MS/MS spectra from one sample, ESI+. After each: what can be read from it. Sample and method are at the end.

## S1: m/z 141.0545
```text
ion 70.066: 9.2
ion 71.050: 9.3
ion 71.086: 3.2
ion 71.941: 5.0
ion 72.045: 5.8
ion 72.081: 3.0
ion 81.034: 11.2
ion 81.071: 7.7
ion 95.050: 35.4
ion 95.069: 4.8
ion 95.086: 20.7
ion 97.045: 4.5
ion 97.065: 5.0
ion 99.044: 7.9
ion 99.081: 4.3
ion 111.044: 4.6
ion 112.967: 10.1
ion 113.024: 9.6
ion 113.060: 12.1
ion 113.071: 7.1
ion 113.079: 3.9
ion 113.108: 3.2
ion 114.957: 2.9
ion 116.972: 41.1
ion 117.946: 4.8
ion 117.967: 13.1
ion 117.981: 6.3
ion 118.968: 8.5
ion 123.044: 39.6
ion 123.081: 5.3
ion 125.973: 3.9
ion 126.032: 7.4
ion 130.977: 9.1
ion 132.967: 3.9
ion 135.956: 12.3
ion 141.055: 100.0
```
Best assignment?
Losses from the precursor: H2O to 123.044, CO to 113.060, CH2O2 to 95.050, C2H4O2 to 81.034. By mass alone: 123.044 C7H7O2+, 113.060 C6H9O2+, 113.024 C5H5O3+, 111.044 C6H7O2+, 99.044 C5H7O2+, 97.065 C6H9O+, 95.050 C6H7O+. Eluted at 0.6 min.

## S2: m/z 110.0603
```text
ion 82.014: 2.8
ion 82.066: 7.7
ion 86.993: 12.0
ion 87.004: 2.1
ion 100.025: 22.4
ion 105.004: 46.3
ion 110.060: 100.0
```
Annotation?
Composition C6H8NO+; not identified further. A better scan would help confirm this. Eluted at 0.8 min.

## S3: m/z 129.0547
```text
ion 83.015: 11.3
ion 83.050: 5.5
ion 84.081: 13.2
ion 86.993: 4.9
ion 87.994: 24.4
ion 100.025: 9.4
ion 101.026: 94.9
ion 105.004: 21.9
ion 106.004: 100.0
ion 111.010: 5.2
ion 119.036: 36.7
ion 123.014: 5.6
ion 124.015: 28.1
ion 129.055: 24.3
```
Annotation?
By mass alone: 83.050 C5H7O+. Eluted at 0.8 min.

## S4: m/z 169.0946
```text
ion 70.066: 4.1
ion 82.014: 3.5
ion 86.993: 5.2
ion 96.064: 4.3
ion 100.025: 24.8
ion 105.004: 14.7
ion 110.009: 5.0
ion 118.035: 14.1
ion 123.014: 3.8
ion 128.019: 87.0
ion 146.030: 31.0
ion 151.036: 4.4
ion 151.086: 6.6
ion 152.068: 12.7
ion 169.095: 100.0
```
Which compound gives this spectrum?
Probably not a sample metabolite as such: magnesium adduct ion, MgC7H15NO2+. Eluted at 0.9 min.

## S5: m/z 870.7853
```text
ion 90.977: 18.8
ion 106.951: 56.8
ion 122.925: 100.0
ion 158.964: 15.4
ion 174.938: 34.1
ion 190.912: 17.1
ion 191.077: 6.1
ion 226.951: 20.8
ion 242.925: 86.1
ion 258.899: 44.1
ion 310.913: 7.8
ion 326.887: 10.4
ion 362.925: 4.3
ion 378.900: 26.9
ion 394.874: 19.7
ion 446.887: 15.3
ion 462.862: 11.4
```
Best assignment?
Probably not a sample metabolite as such: salt cluster ion, C12O12F18Na5K2+. Eluted at 1.1 min.

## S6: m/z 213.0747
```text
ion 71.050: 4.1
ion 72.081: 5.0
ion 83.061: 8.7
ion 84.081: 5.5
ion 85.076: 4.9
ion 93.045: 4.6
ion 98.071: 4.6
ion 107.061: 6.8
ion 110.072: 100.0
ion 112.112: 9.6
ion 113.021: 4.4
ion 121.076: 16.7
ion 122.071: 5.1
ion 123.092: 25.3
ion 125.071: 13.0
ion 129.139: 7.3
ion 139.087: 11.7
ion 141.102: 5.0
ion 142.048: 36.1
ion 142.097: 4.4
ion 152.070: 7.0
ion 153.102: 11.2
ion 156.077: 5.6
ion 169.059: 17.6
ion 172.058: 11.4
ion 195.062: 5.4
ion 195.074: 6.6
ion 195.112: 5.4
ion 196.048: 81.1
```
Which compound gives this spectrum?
Losses from the precursor: NH3 to 196.048. By mass alone: 156.077 C6H10N3O2+, 139.087 C7H11N2O+, 122.071 C6H8N3+, 121.076 C7H9N2+, 110.072 C5H8N3+, 107.061 C6H7N2+. Often a marker: 110.072 (histidine immonium); isomers are possible. Eluted at 1.1 min.

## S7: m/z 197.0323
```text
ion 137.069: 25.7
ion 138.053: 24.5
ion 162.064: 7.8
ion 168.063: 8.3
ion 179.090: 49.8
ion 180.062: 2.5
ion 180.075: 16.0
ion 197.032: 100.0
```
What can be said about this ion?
Tentative composition C6H10KN2O3+. This ion alone may not settle the call. Eluted at 1.1 min.

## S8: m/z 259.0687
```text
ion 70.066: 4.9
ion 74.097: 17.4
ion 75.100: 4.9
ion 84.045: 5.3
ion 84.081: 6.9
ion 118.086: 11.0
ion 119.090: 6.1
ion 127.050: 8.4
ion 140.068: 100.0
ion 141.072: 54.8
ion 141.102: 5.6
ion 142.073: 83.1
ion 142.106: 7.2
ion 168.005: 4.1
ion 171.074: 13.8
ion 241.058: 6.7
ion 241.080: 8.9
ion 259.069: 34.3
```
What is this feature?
By mass alone: 127.050 C5H7N2O2+, 118.086 C5H12NO2+, 84.081 C5H10N+, 84.045 C4H6NO+. Eluted at 1.1 min.

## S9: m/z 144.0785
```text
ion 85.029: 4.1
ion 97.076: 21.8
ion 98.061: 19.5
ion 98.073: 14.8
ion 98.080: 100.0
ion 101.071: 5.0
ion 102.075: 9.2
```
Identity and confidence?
Losses from the precursor: CH2O2 to 98.073. By mass alone: 101.071 C4H9N2O+, 98.061 C5H8NO+, 97.076 C5H9N2+. Eluted at 1.2 min.

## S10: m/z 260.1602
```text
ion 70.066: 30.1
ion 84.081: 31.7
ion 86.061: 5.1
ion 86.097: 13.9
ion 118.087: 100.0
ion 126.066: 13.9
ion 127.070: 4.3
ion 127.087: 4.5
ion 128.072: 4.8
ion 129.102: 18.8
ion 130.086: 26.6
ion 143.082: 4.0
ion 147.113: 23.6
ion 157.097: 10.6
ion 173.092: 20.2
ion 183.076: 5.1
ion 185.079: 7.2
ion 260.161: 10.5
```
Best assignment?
C11H22N3O4+; most likely C11H21N3O4 as [M+H]+. No structure assigned. Likely class: Carboxylic acids and derivatives. Eluted at 1.2 min.
Annotated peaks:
260.161 = C11H22N3O4+ precursor
183.076 = C8H11N2O3+ (C3H11NO lost)
173.092 = C7H13N2O3+ (C4H9NO lost)
157.097 = C7H13N2O2+ (C4H9NO2 lost)
147.113 = C6H15N2O2+ (C5H7NO2 lost)
143.082 = C6H11N2O2+ (C5H11NO2 lost)
130.086 = C6H12NO2+ (C5H10N2O2 lost)
129.102 = C6H13N2O+ (C5H9NO3 lost)
128.072 = C6H10NO2+ (C5H12N2O2 lost)
127.087 = C6H11N2O+ (C5H11NO3 lost)
126.066 = C5H8N3O+ (C6H14O3 lost)
118.087 = C5H12NO2+ (C6H10N2O2 lost)
86.097 = C5H12N+ (C6H10N2O4 lost)
86.061 = C4H8NO+ (C7H14N2O3 lost)
84.081 = C5H10N+ (C6H12N2O4 lost)
70.066 = C4H8N+ (C7H14N2O4 lost)
Candidates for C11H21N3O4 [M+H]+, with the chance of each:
Hydroxyprolyl-Lysine, NCCCCC(NC(=O)C1CC(O)CN1)C(=O)O (21%)
Ala-Ala-Val, CC(N)C(=O)NC(C)C(=O)NC(C(=O)O)C(C)C (6%)
not listed (73%)

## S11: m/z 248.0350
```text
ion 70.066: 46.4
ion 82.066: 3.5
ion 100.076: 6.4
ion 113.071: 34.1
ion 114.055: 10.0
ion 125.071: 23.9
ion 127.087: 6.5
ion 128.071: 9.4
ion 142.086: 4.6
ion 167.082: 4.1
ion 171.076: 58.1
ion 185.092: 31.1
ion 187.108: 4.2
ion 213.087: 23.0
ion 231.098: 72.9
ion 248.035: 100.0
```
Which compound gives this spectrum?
By mass alone: 128.071 C6H10NO2+, 125.071 C6H9N2O+, 114.055 C5H8NO2+, 113.071 C5H9N2O+, 100.076 C5H10NO+. Eluted at 1.2 min.

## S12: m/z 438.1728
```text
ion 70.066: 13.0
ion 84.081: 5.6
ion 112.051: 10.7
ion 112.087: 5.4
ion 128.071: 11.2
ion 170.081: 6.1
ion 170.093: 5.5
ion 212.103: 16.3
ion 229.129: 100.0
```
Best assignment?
By mass alone: 170.093 C7H12N3O2+, 128.071 C6H10NO2+, 112.087 C5H10N3+, 112.051 C4H6N3O+, 84.081 C5H10N+. Eluted at 1.2 min.

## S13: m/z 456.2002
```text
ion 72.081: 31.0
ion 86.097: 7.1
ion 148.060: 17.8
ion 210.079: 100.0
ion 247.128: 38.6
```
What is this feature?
By mass alone: 148.060 C5H10NO4+, 86.097 C5H12N+. Eluted at 1.3 min.

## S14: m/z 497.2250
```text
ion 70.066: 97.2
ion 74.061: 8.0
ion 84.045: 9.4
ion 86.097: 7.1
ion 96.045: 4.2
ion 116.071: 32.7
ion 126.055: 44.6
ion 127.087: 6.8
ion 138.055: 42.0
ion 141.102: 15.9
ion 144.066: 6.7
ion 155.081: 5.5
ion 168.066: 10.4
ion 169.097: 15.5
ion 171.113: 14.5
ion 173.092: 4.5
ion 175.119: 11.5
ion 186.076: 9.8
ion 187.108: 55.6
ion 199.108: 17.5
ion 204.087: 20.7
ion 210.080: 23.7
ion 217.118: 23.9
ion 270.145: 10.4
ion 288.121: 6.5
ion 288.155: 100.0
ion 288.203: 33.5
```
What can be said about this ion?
By mass alone: 171.113 C8H15N2O2+, 169.097 C8H13N2O2+, 168.066 C8H10NO3+, 155.081 C7H11N2O2+, 144.066 C6H10NO3+, 141.102 C7H13N2O+, 138.055 C7H8NO2+, 127.087 C6H11N2O+, 126.055 C6H8NO2+, 116.071 C5H10NO2+, 86.097 C5H12N+, 84.045 C4H6NO+. Eluted at 1.3 min.

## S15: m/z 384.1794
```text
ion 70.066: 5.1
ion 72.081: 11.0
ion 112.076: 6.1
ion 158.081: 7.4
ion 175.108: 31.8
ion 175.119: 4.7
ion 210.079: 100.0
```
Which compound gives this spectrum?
By mass alone: 158.081 C7H12NO3+, 112.076 C6H10NO+. Tentative formulas, best first: C14H30N3O7S+ (score 0.10, explains 76%). Eluted at 1.4 min.

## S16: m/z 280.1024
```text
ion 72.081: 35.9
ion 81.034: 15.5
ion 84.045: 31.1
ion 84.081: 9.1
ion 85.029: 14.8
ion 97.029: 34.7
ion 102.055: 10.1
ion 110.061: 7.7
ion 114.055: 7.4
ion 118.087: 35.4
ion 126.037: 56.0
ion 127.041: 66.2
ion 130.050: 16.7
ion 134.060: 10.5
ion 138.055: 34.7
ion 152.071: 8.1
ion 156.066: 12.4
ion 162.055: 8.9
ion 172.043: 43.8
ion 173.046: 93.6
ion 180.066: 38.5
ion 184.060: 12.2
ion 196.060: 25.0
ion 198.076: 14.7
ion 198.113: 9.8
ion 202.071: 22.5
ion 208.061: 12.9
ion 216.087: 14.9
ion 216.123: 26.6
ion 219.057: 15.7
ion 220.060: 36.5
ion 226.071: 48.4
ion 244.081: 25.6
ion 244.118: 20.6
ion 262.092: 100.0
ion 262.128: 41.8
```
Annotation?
Losses from the precursor: H2O to 262.092, 2 H2O to 244.081, 3 H2O to 226.071, CH2O2 + H2O to 216.087. By mass alone: 156.066 C7H10NO3+, 130.050 C5H8NO3+, 118.087 C5H12NO2+, 114.055 C5H8NO2+, 110.061 C6H8NO+, 102.055 C4H8NO2+, 97.029 C5H5O2+, 85.029 C4H5O2+, 84.081 C5H10N+, 84.045 C4H6NO+. Often a marker: 84.045 (glutamate or glutamine fragment); isomers are possible. Eluted at 1.4 min.

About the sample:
Source: Streptomyces clavuligerus
MS platform: Q Exactive
Extract: methanol
Genotype: nocE overexpression
Project: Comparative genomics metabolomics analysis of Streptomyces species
